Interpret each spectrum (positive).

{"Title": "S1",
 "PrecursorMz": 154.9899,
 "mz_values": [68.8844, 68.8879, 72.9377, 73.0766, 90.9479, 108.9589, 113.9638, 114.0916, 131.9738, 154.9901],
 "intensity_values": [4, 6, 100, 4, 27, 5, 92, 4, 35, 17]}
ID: Reads as inorganic or metal-containing ion. Eluted at 8.7 min.

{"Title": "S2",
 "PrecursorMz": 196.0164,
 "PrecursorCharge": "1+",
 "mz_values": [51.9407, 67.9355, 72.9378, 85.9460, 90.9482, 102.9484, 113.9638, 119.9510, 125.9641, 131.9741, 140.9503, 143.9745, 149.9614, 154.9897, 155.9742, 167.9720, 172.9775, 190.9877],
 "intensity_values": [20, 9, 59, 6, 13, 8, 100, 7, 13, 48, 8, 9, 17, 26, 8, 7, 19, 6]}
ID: Reads as inorganic or metal-containing ion. Eluted at 8.7 min.

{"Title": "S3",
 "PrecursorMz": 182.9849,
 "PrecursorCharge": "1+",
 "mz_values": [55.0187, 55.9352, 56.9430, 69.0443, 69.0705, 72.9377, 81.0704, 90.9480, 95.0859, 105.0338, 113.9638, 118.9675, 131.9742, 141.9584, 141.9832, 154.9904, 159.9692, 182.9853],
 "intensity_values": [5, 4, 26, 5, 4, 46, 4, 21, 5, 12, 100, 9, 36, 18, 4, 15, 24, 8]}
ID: Reads as inorganic or metal-containing ion. Eluted at 8.7 min.

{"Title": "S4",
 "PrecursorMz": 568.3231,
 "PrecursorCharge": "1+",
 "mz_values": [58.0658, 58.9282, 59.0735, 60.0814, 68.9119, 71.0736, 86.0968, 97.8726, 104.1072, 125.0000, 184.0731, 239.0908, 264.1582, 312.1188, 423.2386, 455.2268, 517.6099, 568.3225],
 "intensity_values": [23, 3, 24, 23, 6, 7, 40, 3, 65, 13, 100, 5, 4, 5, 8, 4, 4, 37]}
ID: A weak lead: PC 18:1;O2, C26H50NO10P, [M+H]+. Eluted at 8.7 min.
Peak assignments: 58.0658 = C3H8N+; 60.0814 = C3H10N+; 86.0968 = C5H12N+; 104.1072 = C5H14NO+; 125.0000 = C2H6O4P+; 184.0731 = C5H15NO4P+; 239.0908 = C12H15O5+; 423.2386 = C23H35O7+ (loss of C3H16NO3P); 568.3225 = C26H51NO10P+ precursor

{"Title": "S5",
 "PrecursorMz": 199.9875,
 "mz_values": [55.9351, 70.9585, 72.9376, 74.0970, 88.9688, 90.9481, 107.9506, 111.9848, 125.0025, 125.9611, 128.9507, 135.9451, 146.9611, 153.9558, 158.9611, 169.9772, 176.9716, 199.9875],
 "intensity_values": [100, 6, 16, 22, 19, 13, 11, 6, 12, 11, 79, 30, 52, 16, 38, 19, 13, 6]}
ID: Reads as inorganic or metal-containing ion. Eluted at 8.7 min.

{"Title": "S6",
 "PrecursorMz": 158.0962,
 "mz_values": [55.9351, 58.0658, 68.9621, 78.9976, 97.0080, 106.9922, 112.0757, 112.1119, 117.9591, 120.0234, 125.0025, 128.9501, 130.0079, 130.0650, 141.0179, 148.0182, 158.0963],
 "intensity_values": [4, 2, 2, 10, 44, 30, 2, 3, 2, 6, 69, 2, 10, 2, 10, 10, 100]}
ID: Ion formula probably C11H12N+. May be an in-source fragment. Some main peaks are unassigned, so the spectrum may be mixed. Eluted at 8.7 min.

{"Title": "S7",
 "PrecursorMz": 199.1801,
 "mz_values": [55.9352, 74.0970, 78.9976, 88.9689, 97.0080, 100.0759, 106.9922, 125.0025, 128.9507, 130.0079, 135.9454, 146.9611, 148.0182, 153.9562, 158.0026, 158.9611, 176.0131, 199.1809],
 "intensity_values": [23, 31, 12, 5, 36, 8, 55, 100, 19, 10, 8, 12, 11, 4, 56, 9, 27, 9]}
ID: Ion formula probably C11H23N2O+. Some main peaks are unassigned, so the spectrum may be mixed. Eluted at 8.7 min.

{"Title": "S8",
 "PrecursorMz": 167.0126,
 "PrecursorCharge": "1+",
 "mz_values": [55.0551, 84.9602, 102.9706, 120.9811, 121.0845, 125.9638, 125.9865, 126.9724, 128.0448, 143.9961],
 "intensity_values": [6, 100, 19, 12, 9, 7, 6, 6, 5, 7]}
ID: Reads as inorganic or metal-containing ion. Eluted at 8.7 min.

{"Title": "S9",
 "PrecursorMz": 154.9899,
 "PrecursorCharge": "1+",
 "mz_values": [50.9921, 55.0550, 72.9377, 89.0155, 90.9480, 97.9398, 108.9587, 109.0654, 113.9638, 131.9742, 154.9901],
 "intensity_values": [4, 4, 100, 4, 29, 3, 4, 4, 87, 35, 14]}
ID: Reads as inorganic or metal-containing ion. Eluted at 8.8 min.

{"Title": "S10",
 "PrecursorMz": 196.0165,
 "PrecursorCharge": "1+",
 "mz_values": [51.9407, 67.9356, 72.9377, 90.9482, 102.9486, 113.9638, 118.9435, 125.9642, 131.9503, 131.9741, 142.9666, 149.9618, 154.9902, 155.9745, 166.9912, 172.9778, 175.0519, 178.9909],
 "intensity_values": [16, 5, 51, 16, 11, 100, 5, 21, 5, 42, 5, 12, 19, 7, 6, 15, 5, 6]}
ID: Reads as inorganic or metal-containing ion. Eluted at 8.8 min.

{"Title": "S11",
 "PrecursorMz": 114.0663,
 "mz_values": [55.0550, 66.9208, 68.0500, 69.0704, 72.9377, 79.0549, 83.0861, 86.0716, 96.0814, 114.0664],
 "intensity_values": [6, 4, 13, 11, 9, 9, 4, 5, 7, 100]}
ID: The ion is C4H8N3O+. Eluted at 8.8 min.

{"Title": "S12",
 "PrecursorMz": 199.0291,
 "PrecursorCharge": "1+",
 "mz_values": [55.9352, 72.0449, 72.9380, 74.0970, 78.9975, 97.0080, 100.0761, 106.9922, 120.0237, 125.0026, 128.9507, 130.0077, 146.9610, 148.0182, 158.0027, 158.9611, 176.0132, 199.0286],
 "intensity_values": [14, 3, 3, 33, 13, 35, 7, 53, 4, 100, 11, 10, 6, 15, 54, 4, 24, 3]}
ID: No confident match or formula. Eluted at 8.8 min.

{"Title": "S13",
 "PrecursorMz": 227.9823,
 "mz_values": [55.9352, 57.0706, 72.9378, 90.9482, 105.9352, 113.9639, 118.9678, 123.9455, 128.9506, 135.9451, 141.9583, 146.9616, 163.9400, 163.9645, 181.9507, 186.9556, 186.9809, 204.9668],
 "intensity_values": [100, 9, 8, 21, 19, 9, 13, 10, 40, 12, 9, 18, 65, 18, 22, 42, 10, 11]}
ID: Reads as inorganic or metal-containing ion. Eluted at 8.8 min.

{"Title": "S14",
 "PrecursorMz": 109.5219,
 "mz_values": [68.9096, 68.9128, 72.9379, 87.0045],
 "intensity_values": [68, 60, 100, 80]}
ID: Reads as inorganic or metal-containing ion. Eluted at 8.8 min.

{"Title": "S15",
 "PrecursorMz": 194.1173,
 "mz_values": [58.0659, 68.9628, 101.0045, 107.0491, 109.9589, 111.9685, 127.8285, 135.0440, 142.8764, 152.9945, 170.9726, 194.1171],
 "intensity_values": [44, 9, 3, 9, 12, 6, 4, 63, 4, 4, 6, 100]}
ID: Ion formula probably C11H16NO2+. This spectrum alone may not be enough to confirm it. Eluted at 8.8 min.
Peak assignments: 58.0659 = C3H8N+ (loss of C8H8O2); 107.0491 = C7H7O+ (loss of C4H9NO); 135.0440 = C8H7O2+ (loss of C3H9N); 194.1171 = C11H16NO2+ precursor

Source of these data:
Sample origin: Mus musculus
MS platform: Q Exactive
Preparation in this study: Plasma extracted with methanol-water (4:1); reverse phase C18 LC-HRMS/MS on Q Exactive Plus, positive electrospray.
Material: blood plasma
Method: C18 positive, Q Exactive Plus
Strain: C57Bl/6j
Health: healthy
Treatment: antibiotics
Extract: methanol-water (4:1)
Data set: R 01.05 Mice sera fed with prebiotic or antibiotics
